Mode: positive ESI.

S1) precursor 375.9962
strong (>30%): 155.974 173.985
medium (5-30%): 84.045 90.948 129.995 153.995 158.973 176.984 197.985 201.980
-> Reads as inorganic or metal-containing ion. (p = 0.80). Energy setting: 60.

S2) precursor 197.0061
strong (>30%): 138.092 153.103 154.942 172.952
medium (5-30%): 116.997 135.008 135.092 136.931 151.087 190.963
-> Formula: undetermined. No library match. Energy setting: 25.

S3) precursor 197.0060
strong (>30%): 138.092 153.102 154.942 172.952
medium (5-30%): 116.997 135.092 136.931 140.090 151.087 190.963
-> Formula: undetermined. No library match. Energy setting: 30.

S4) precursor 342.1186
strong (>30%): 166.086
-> Best ion formula, uncertain: C15H20NO8+. (p = 0.76). Energy setting: 40.
Assigned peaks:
m/z 166.086 C9H12NO2+

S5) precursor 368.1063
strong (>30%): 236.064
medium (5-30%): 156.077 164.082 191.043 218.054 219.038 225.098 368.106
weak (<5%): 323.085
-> Losses from the precursor: C5H8O4 to 236.064. Fragments with one fitting formula: 156.077 C6H10N3O2+. Formula candidates: C11H22N5O5S2+, score 0.22. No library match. Energy setting: 30.

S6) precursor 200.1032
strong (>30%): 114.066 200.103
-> Likely formula C8H13N3O3 ([M+H]+, ion C8H14N3O3+). This scan alone may not settle the call. (p = 0.77). Energy setting: 10.
Assigned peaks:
m/z 114.066 C4H8N3O+ loss of C4H6O2
m/z 200.103 C8H14N3O3+ precursor

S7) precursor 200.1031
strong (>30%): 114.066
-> Likely formula C8H13N3O3 ([M+H]+, ion C8H14N3O3+). (p = 0.83). Energy setting: 30.
Assigned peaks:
m/z 114.066 C4H8N3O+ loss of C4H6O2

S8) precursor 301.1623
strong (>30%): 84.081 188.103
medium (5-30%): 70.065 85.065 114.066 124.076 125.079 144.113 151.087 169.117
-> Fragments with one fitting formula: 151.087 C8H11N2O+, 144.113 C6H14N3O+, 124.076 C7H10NO+, 114.066 C4H8N3O+, 85.065 C5H9O+, 84.081 C5H10N+, 70.065 C4H8N+. Formula candidates: C11H21N6O4+, score 0.29. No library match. Energy setting: 40.

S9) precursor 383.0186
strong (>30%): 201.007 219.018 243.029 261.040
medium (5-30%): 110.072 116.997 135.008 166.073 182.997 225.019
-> Fragments with one fitting formula: 166.073 C6H8N5O+, 110.072 C5H8N3+. Formula: undetermined. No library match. Energy setting: 40.

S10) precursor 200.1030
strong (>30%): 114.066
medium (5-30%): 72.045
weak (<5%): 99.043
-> Likely formula C8H13N3O3 ([M+H]+, ion C8H14N3O3+). (p = 0.82). Energy setting: 50.
Assigned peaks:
m/z 72.045 C3H6NO+
m/z 114.066 C4H8N3O+ loss of C4H6O2

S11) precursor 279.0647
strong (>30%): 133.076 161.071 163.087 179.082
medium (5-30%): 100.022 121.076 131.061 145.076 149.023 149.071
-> Formula candidates: C9H15N2O6S+, score 0.54; C12H12ClN4O2+, score 0.45. If right, neutral C9H14N2O6S, [M+H]+. Under C9H15N2O6S+: assigned ions: 179.082 C9H11N2O2+, 149.071 C8H9N2O+, 149.023 C8H5O3+, 145.076 C9H9N2+, 133.076 C8H9N2+, 131.061 C8H7N2+, 121.076 C7H9N2+, 100.022 C4H6NS+. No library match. Energy setting: 40.

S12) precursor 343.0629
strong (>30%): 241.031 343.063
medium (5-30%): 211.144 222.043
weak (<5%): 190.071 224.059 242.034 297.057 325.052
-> Formula candidates: C12H16N4O4PS+, score 0.23; C13H16ClN4O3S+, score 0.18; C10H19N2O7S2+, score 0.13. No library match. Energy setting: 10.

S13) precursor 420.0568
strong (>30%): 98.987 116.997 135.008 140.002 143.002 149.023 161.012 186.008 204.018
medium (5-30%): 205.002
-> Formula: undetermined. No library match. Energy setting: 40.

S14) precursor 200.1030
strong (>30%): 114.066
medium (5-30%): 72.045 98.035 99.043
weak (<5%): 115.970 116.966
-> Likely formula C8H13N3O3 ([M+H]+, ion C8H14N3O3+). (p = 0.79). Energy setting: 60.
Assigned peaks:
m/z 72.045 C3H6NO+
m/z 98.035 C3H4N3O+
m/z 114.066 C4H8N3O+ loss of C4H6O2

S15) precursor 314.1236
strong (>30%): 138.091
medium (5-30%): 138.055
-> Best ion formula, uncertain: C14H20NO7+. (p = 0.87). Energy setting: 25.
Ranked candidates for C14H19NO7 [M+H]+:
CN(C)c1ccc(OC2OC(C(=O)O)C(O)C(O)C2O)cc1, p=0.10
something else, p=0.90
Assigned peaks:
m/z 138.055 C7H8NO2+
m/z 138.091 C8H12NO+

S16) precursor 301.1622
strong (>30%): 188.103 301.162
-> Formula: undetermined. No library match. Energy setting: 10.

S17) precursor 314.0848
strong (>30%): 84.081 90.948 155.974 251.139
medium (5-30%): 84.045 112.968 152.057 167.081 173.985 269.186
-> Fragments with one fitting formula: 167.081 C8H11N2O2+, 84.081 C5H10N+, 84.045 C4H6NO+. Formula: undetermined. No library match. Energy setting: 50.

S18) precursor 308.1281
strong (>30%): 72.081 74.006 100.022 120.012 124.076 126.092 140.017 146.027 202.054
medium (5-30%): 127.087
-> Fragments with one fitting formula: 127.087 C6H11N2O+, 126.092 C7H12NO+, 124.076 C7H10NO+, 72.081 C4H10N+. Formula candidates: C11H22N3O5S+, score 0.35. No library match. Energy setting: 40.

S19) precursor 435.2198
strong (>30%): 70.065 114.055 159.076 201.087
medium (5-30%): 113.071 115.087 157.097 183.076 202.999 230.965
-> Best ion formula, uncertain: C16H31N6O8+. This scan alone may not settle the call. (p = 0.74). Energy setting: 40.
Assigned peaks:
m/z 70.065 C4H8N+
m/z 113.071 C5H9N2O+
m/z 114.055 C5H8NO2+
m/z 115.087 C5H11N2O+
m/z 157.097 C7H13N2O2+
m/z 159.076 C6H11N2O3+
m/z 183.076 C8H11N2O3+
m/z 201.087 C8H13N2O4+

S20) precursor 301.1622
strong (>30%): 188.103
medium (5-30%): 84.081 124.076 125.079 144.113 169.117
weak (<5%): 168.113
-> Fragments with one fitting formula: 144.113 C6H14N3O+, 124.076 C7H10NO+, 84.081 C5H10N+. Formula candidates: C11H21N6O4+, score 0.29. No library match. Energy setting: 30.

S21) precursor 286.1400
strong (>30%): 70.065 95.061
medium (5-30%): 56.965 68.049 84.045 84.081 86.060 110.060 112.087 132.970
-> Likely formula C12H19N3O5 ([M+H]+, ion C12H20N3O5+). This scan alone may not settle the call. (p = 0.74). Energy setting: 60.
Ranked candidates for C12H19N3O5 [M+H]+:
CC(=O)NCCc1cn(C2OC(CO)C(O)C2O)cn1 (in silico), p=0.12
something else, p=0.88
Assigned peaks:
m/z 68.049 C4H6N+
m/z 70.065 C4H8N+
m/z 84.045 C4H6NO+
m/z 84.081 C5H10N+
m/z 86.060 C4H8NO+
m/z 95.061 C5H7N2+
m/z 110.060 C6H8NO+
m/z 112.087 C5H10N3+

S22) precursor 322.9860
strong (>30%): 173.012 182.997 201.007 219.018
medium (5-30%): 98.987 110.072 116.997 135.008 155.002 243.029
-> Losses from the precursor: SO3 to 243.029. Fragments with one fitting formula: 110.072 C5H8N3+. Formula: undetermined. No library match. Energy setting: 40.

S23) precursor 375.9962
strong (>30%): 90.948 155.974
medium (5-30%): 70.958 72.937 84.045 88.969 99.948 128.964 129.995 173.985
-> Reads as inorganic or metal-containing ion. (p = 0.80). Energy setting: 80.

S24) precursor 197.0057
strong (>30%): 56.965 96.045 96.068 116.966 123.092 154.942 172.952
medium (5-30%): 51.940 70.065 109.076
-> Formula: undetermined. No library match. Energy setting: 50.

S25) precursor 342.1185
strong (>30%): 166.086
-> Best ion formula, uncertain: C15H20NO8+. (p = 0.76). Energy setting: 30.
Assigned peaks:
m/z 166.086 C9H12NO2+

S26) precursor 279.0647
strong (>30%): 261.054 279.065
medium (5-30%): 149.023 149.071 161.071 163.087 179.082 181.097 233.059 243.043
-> Losses from the precursor: H2O to 261.054, 2 H2O to 243.043, CH2O2 to 233.059. Formula candidates: C9H15N2O6S+, score 0.61. If right, neutral C9H14N2O6S, [M+H]+. Under C9H15N2O6S+: main product ions: 261.054 C9H13N2O5S+, 243.043 C9H11N2O4S+, 233.059 C8H13N2O4S+, 181.097 C9H13N2O2+, 179.082 C9H11N2O2+, 149.071 C8H9N2O+, 149.023 C8H5O3+. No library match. Energy setting: 20.

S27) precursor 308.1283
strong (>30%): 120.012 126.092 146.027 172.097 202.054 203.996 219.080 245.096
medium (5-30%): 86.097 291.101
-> Losses from the precursor: NH3 to 291.101. Fragments with one fitting formula: 172.097 C8H14NO3+, 126.092 C7H12NO+, 86.097 C5H12N+. Formula candidates: C11H22N3O5S+, score 0.48. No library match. Energy setting: 25.

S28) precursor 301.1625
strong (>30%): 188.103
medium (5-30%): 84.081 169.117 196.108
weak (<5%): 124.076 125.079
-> Fragments with one fitting formula: 84.081 C5H10N+. Formula: undetermined. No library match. Energy setting: 25.

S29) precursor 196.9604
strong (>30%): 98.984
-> Reads as inorganic or metal-containing ion. (p = 0.80). Energy setting: 25.

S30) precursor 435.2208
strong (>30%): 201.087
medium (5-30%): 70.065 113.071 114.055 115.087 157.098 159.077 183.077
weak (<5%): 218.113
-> Best ion formula, uncertain: C16H31N6O8+. This scan alone may not settle the call. (p = 0.74). Energy setting: 30.
Assigned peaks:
m/z 70.065 C4H8N+
m/z 113.071 C5H9N2O+
m/z 114.055 C5H8NO2+
m/z 115.087 C5H11N2O+
m/z 157.098 C7H13N2O2+
m/z 159.077 C6H11N2O3+
m/z 183.077 C8H11N2O3+
m/z 201.087 C8H13N2O4+
m/z 218.113 C8H16N3O4+

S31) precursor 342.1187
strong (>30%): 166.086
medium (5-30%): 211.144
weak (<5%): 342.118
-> Best ion formula, uncertain: C15H20NO8+. (p = 0.76). Energy setting: 25.
Assigned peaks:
m/z 166.086 C9H12NO2+
m/z 342.118 C15H20NO8+ precursor

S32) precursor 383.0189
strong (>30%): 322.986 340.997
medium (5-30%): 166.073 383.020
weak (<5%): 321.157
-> Fragments with one fitting formula: 166.073 C6H8N5O+. Formula candidates: C14H11N2O9S+, score 0.12. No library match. Energy setting: 10.

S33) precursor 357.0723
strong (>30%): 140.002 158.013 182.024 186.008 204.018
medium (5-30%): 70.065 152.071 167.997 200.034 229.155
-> Fragments with one fitting formula: 152.071 C8H10NO2+, 70.065 C4H8N+. Formula: undetermined. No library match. Energy setting: 40.

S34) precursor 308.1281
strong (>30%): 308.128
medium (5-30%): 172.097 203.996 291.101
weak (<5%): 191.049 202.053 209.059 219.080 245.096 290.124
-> Losses from the precursor: NH3 to 291.101. Formula candidates: C11H22N3O5S+, score 0.55. If right, neutral C11H21N3O5S, [M+H]+. Under C11H22N3O5S+: fragments: 291.101 C11H19N2O5S+, 245.096 C10H17N2O3S+, 219.080 C8H15N2O3S+, 209.059 C6H13N2O4S+, 202.053 C8H12NO3S+, 191.049 C6H11N2O3S+, 172.097 C8H14NO3+. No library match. Energy setting: 10.

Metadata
Species named by the depositors: Homo sapiens
Title: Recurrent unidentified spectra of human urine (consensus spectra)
